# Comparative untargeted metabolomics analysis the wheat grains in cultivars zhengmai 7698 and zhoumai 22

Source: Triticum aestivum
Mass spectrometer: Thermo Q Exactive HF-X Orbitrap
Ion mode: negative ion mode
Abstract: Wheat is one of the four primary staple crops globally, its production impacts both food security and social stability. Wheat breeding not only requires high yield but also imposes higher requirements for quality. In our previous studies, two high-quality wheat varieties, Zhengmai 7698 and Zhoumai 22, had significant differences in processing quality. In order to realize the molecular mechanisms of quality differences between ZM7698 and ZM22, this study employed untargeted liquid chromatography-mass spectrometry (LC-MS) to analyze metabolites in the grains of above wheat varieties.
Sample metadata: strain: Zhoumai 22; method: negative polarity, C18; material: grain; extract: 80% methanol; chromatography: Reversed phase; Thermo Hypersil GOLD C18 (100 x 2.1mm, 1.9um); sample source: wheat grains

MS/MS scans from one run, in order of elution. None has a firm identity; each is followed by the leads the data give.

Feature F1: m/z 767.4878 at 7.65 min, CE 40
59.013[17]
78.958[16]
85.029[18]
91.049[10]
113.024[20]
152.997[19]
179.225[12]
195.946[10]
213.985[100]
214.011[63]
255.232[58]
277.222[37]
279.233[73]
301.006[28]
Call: Tentative composition C42H72O10P-. The spectrum may be mixed.

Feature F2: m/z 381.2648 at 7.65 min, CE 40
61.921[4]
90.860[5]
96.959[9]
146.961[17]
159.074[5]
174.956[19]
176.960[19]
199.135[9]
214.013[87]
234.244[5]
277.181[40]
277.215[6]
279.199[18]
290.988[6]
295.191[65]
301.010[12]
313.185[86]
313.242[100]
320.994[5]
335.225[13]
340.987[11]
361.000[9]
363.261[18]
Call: Tentative composition C22H37O5-. This scan alone may not settle the call. Much of the strong signal is not assigned to this ion. The spectrum may be mixed.

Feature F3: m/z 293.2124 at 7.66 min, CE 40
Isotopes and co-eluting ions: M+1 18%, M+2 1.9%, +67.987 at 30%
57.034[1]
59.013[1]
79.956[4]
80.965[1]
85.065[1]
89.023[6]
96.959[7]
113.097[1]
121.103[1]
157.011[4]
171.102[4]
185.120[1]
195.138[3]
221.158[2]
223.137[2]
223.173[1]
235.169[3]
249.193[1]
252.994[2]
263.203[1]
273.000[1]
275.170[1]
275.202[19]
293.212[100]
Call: Likely formula C18H30O3 ([M-H]-, ion C18H29O3-).

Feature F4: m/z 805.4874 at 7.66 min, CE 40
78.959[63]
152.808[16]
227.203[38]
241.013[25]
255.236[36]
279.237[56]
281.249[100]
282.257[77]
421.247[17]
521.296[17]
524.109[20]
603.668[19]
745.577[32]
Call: Tentative composition C41H74O13P-. This scan alone may not settle the call. The spectrum may be mixed.

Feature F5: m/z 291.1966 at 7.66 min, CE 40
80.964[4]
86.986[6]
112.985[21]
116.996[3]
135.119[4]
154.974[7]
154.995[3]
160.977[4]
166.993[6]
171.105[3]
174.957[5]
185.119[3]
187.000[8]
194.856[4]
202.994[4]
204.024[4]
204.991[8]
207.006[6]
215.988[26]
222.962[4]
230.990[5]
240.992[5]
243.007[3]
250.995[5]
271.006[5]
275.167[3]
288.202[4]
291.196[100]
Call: Tentative composition C18H27O3-. This scan alone may not settle the call. The spectrum may be mixed.

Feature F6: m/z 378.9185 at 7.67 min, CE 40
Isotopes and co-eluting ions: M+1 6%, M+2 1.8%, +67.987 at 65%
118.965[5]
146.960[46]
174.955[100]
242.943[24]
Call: Reads as inorganic or metal-containing ion. Confidence 0.80.

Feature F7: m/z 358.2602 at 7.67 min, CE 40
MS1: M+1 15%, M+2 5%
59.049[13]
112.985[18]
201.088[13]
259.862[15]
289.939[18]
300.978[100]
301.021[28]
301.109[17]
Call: Tentative composition C19H36NO5-. Much of the strong signal is not assigned to this ion.

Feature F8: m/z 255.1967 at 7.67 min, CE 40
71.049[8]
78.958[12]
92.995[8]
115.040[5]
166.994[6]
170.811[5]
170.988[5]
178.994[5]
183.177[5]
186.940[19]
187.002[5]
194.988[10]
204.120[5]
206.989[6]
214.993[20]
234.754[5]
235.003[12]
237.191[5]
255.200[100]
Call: No confident formula. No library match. The spectrum may be mixed.

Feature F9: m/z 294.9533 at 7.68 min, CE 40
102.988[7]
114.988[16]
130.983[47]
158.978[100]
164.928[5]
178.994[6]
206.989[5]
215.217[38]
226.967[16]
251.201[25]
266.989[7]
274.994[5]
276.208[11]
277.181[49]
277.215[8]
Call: Reads as inorganic or metal-containing ion. This scan alone may not settle the call. Confidence 0.78. The spectrum may be mixed.

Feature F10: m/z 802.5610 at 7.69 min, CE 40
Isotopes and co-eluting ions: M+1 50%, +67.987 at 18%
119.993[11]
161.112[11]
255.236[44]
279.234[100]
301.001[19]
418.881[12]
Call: The ion is C43H81NO10P-.

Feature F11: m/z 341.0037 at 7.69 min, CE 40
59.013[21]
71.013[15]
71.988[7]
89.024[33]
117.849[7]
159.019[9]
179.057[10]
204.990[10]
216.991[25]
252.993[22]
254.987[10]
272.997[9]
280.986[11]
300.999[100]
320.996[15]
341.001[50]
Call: No confident formula. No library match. The spectrum may be mixed.

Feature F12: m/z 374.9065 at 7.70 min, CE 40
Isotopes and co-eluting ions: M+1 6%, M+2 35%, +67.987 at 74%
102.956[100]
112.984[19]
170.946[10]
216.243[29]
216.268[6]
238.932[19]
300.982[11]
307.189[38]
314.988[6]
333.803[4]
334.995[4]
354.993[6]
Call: Likely salt cluster ion: C5H5O10ClNa5-. This scan alone may not settle the call. Confidence 0.95.

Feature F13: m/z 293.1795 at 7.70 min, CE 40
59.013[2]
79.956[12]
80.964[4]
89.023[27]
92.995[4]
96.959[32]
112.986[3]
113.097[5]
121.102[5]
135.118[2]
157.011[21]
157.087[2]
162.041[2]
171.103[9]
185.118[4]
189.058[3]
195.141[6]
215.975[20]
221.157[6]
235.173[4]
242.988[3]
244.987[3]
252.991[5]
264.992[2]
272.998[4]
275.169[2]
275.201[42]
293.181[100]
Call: Tentative composition C14H29O4S-. The call may need more than this one scan. The spectrum may be mixed.

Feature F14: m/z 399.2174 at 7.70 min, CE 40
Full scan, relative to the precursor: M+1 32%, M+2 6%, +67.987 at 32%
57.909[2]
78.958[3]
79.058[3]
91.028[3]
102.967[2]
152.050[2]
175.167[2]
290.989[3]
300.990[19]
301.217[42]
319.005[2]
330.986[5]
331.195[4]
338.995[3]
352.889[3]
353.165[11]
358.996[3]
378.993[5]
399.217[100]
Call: Tentative composition C24H31O5-. Another ion of the same compound would help confirm this.

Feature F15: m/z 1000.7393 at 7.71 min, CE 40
103.068[20]
128.992[17]
179.888[16]
279.232[100]
280.240[41]
300.951[29]
301.010[62] C11H10O8P-
396.481[18]
497.444[21]
Call: Likely formula C59H104NO9P ([M-H]-, ion C59H103NO9P-). This scan alone may not settle the call. Confidence 0.74.

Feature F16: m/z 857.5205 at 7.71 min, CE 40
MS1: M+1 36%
78.958[13] O3P-
300.990[100]
710.142[19]
710.260[16]
Call: Likely formula C45H79O13P ([M-H]-, ion C45H78O13P-). This scan alone may not settle the call. Confidence 0.92.

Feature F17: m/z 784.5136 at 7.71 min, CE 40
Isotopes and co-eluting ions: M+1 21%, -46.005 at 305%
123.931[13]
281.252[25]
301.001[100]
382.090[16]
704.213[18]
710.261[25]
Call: Tentative composition C42H75NO10P-.

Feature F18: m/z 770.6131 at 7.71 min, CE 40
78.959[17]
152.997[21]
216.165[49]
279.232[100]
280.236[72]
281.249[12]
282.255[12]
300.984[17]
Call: Tentative composition C44H84NO9-. This scan alone may not settle the call. Much of the strong signal is not assigned to this ion. The spectrum may be mixed.

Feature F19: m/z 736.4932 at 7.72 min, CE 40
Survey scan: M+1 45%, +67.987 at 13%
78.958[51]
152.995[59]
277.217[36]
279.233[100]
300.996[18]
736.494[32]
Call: Tentative composition C41H71NO8P-. This scan alone may not settle the call.
